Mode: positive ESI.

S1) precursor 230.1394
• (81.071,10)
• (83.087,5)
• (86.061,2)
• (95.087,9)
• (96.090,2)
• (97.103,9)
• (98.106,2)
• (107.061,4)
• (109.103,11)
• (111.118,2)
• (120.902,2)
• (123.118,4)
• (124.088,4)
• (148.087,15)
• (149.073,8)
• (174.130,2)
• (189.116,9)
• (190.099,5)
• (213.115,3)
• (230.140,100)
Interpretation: Ion formula probably C11H20NO4+. A better scan would help confirm this. RT 5.0 min.

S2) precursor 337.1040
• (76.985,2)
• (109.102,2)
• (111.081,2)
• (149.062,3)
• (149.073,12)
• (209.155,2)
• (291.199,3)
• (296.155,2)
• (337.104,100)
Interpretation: Composition C18H18NaO5+; not identified further. Another ion of the same compound would help confirm this. RT 4.9 min.

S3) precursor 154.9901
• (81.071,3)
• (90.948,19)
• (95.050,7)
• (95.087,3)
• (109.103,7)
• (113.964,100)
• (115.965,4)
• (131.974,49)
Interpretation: Likely iron adduct ion: FeC4H7N2O+. RT 4.9 min.

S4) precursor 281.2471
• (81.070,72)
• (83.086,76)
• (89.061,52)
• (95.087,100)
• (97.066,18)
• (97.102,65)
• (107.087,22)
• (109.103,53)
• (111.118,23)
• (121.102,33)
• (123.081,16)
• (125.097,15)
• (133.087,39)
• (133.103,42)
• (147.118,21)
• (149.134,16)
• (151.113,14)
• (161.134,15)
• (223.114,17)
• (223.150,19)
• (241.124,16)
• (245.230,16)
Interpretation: Composition C18H33O2+; not identified further. A better scan would help confirm this. RT 5.0 min.

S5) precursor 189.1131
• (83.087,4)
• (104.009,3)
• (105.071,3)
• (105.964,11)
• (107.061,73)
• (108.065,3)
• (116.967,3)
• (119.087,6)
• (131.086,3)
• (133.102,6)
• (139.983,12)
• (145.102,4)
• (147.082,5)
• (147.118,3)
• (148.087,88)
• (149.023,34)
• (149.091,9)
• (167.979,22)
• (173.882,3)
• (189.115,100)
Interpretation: Composition C10H13N4+; not identified further. A better scan would help confirm this. RT 5.1 min.
Peak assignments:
- m/z 189.115 precursor
- m/z 148.087 C8H10N3+
- m/z 107.061 C6H7N2+
- m/z 83.087 C6H11+

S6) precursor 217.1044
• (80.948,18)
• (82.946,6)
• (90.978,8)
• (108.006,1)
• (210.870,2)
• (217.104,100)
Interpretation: Likely inorganic or metal-containing ion. RT 5.1 min.

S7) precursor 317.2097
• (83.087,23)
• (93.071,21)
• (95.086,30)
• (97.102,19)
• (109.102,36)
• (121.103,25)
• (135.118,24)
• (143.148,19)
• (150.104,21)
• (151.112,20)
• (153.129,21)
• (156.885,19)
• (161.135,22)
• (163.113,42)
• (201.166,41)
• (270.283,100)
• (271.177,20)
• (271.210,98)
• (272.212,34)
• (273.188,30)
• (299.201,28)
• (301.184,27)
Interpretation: Losses from the precursor: H2O to 299.201. Low-mass fragments fit 151.112 C10H15O+, 97.102 C7H13+, 93.071 C7H9+. No formula scored well. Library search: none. RT 5.0 min.

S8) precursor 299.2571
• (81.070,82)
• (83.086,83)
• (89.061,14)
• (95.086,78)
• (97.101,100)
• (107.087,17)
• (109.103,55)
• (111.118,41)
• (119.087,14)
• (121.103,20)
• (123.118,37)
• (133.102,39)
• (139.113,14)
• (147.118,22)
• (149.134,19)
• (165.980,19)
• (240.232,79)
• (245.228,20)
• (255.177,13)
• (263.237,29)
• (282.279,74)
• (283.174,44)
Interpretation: Likely formula C18H34O3 ([M+H]+, ion C18H35O3+). RT 5.1 min.
Candidates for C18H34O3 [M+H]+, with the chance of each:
- 29% FA 18:1+1O, CCCCCCCCC1OC1CCCCCCCC(=O)O
- 5% 10-Oxooctadecanoic acid, CCCCCCCCC(=O)CCCCCCCCC(=O)O
- 4% 12-Oxooctadecanoic acid, CCCCCCC(=O)CCCCCCCCCCC(=O)O
- 62% something else
Peak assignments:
- m/z 263.237 C18H31O+
- m/z 245.228 C18H29+
- m/z 149.134 C11H17+
- m/z 147.118 C11H15+
- m/z 139.113 C9H15O+
- m/z 133.102 C10H13+
- m/z 123.118 C9H15+
- m/z 121.103 C9H13+
- m/z 119.087 C9H11+
- m/z 111.118 C8H15+
- m/z 107.087 C8H11+
- m/z 97.101 C7H13+
- m/z 95.086 C7H11+
- m/z 83.086 C6H11+
- m/z 81.070 C6H9+

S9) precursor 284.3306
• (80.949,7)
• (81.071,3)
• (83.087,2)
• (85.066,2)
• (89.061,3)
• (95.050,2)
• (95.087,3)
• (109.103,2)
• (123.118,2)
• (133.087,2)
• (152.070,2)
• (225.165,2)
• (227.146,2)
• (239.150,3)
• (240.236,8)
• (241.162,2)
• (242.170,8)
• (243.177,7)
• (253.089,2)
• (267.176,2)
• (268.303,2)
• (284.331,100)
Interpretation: Ion formula probably C19H42N+. A better scan would help confirm this. RT 5.1 min.

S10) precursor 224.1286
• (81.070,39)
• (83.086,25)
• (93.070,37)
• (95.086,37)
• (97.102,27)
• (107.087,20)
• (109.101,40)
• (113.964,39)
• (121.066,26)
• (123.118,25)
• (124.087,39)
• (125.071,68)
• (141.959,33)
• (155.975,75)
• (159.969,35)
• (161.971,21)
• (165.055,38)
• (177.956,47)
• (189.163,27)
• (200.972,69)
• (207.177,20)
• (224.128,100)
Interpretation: Ion formula probably C12H18NO3+. The call may need more than this one scan. RT 5.1 min.

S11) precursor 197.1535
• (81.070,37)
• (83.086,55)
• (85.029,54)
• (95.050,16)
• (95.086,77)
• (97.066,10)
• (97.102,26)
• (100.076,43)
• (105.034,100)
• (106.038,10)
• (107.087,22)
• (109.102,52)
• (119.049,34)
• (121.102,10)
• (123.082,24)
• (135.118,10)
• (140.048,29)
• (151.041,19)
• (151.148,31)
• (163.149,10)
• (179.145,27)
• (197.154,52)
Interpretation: Composition C12H21O2+; not identified further. RT 5.1 min.
Peak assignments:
- m/z 197.154 precursor
- m/z 151.148 C11H19+
- m/z 123.082 C8H11O+
- m/z 121.102 C9H13+
- m/z 109.102 C8H13+
- m/z 107.087 C8H11+
- m/z 97.102 C7H13+
- m/z 97.066 C6H9O+
- m/z 95.086 C7H11+
- m/z 95.050 C6H7O+
- m/z 85.029 C4H5O2+
- m/z 83.086 C6H11+
- m/z 81.070 C6H9+

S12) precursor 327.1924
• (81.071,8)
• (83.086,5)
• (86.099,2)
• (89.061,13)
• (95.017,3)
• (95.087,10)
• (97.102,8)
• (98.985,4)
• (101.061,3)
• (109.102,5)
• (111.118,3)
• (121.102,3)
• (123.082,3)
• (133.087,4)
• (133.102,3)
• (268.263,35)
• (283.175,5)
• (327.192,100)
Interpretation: Composition C19H28NaO3+; not identified further. Another ion of the same compound would help confirm this. RT 5.1 min.

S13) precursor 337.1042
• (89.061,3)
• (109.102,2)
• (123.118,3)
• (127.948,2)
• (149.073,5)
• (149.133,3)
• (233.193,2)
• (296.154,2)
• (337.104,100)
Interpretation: Ion formula probably C18H18NaO5+. A better scan would help confirm this. RT 5.0 min.

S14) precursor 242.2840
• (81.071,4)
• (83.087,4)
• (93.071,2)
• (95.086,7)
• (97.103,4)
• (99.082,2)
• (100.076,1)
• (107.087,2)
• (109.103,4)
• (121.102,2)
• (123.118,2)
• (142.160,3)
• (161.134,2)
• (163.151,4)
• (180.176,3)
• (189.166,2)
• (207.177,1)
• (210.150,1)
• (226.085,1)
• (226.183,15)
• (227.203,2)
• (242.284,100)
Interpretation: Ion formula probably C16H36N+. RT 5.0 min.

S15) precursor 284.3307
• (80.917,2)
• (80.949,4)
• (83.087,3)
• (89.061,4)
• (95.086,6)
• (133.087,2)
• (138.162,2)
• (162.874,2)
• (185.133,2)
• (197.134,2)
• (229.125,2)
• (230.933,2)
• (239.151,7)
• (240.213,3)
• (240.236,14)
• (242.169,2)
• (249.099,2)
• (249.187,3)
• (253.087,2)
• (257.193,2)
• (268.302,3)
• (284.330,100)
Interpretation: Ion formula probably C19H42N+. A better scan would help confirm this. RT 5.0 min.

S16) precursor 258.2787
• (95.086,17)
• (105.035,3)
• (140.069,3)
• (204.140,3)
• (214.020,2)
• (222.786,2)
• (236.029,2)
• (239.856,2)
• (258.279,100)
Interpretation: Ion formula probably C16H36NO+. RT 5.0 min.
Peak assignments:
- m/z 258.279 precursor
- m/z 95.086 C7H11+

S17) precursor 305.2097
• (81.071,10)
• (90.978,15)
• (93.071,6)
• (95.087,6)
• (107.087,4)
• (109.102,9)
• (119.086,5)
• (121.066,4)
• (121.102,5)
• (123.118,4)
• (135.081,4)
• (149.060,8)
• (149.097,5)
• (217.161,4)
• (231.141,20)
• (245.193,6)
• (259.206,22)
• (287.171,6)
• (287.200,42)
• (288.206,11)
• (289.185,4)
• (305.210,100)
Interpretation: Losses from the precursor: H2O to 287.200, CH2O2 to 259.206. No formula scored well. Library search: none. RT 5.0 min.

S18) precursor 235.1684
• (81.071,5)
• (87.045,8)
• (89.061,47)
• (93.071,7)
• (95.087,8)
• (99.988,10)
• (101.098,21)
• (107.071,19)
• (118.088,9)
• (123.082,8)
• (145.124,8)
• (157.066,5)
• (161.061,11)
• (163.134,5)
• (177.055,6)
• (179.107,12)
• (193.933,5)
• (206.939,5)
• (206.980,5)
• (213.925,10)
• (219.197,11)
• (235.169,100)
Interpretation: Ion formula probably C15H23O2+. A better scan would help confirm this. RT 5.0 min.

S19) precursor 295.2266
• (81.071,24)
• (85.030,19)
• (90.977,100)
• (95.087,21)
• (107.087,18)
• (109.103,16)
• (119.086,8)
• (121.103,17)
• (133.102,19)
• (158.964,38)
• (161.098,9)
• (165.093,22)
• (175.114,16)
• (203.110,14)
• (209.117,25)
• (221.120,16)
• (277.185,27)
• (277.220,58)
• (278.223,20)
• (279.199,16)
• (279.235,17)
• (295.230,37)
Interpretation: Composition C18H31O3+; not identified further. RT 5.1 min.

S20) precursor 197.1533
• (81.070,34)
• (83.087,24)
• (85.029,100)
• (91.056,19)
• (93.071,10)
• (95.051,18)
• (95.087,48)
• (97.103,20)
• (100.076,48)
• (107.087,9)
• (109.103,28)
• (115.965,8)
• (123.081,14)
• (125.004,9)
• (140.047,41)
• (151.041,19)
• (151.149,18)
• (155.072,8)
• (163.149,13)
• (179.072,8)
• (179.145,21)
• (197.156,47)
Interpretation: Composition C12H21O2+; not identified further. RT 5.0 min.

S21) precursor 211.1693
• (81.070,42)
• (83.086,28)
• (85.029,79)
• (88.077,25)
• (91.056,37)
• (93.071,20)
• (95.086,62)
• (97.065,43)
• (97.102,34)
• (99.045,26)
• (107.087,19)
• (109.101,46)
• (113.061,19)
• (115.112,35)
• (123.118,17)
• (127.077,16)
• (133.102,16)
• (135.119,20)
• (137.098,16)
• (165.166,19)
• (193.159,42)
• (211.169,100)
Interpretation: Likely formula C13H22O2 ([M+H]+, ion C13H23O2+). RT 5.1 min.
Peak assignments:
- m/z 211.169 precursor
- m/z 193.159 C13H21O+
- m/z 133.102 C10H13+
- m/z 127.077 C7H11O2+
- m/z 115.112 C7H15O+
- m/z 109.101 C8H13+
- m/z 107.087 C8H11+
- m/z 97.102 C7H13+
- m/z 97.065 C6H9O+
- m/z 95.086 C7H11+
- m/z 91.056 C7H7+
- m/z 85.029 C4H5O2+
- m/z 83.086 C6H11+
- m/z 81.070 C6H9+

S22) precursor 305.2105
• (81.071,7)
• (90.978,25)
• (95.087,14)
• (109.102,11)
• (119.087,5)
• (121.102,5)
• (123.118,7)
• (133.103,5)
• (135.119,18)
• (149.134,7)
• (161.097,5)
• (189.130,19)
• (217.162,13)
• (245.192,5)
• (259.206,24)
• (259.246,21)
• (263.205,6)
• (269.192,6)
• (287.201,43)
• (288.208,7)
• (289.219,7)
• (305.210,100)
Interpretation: Likely formula C19H28O3 ([M+H]+, ion C19H29O3+). RT 5.1 min.

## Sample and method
Listed for the study as a whole: Homo sapiens, environmental samples
MS platform: Orbitrap (Q-Exactive)
Preparation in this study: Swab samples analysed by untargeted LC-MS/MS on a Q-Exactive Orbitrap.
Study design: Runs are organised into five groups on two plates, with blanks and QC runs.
Run details: material: swab
MassIVE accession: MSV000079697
